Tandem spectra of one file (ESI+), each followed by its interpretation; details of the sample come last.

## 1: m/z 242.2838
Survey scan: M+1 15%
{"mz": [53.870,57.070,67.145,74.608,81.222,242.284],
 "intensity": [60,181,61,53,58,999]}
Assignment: The ion is C16H36N+. This scan alone may not settle the call. Elutes at 0.9 min. CE 50.

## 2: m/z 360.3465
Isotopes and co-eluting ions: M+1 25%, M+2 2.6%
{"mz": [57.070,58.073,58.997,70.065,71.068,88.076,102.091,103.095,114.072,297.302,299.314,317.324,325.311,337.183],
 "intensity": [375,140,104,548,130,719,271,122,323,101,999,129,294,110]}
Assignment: The ion is C21H46NO3+. Elutes at 0.9 min. CE 50.

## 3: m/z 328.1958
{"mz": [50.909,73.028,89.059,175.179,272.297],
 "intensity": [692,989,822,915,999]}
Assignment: Best ion formula, uncertain: C13H30NO8+. May be an in-source fragment. The spectrum may be mixed. Elutes at 0.9 min. CE 50.

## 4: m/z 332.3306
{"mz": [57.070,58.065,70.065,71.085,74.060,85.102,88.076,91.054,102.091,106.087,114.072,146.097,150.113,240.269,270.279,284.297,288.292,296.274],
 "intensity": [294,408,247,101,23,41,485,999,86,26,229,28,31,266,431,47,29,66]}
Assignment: No annotation. The spectrum may be mixed. Elutes at 0.9 min. CE 50.

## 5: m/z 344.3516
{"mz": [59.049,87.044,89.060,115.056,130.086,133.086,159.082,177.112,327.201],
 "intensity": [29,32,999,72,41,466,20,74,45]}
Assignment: The ion is C21H46NO2+. This scan alone may not settle the call. Elutes at 0.9 min. CE 50.
Structure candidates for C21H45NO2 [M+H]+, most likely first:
- 2-[heptadecyl(2-hydroxyethyl)amino]ethanol, CCCCCCCCCCCCCCCCCN(CCO)CCO 0.29
- none of these 0.71

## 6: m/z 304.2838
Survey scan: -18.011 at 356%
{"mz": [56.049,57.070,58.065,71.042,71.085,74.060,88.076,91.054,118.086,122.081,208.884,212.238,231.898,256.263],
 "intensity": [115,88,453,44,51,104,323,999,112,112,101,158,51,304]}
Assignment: Tentative formulas, best first: C17H38NO3+, score 0.86. Assuming C17H38NO3+: peaks explained: 256.263 C16H34NO+, 212.238 C14H30N+, 122.081 C4H12NO3+, 118.086 C5H12NO2+, 91.054 C7H7+, 88.076 C4H10NO+, 74.060 C3H8NO+, 71.085 C5H11+, 58.065 C3H8N+, 57.070 C4H9+, 56.049 C3H6N+. Elutes at 0.9 min. CE 50.

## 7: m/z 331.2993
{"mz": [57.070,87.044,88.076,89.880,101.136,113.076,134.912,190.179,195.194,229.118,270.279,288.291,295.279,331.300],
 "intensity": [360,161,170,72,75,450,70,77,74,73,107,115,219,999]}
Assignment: Losses from the precursor: 2 H2O to 295.279. Elutes at 0.9 min. CE 50.

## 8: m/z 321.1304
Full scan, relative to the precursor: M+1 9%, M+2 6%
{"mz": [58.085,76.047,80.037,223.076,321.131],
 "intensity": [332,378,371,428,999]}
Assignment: The ion is C12H26KO7+. Another ion of the same compound would help confirm this. Some main peaks are unassigned, so the spectrum may be mixed. Elutes at 0.9 min. CE 50.

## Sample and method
Acquired on: Thermo Orbitrap Exploris 240
Sample: run type: blank
Study: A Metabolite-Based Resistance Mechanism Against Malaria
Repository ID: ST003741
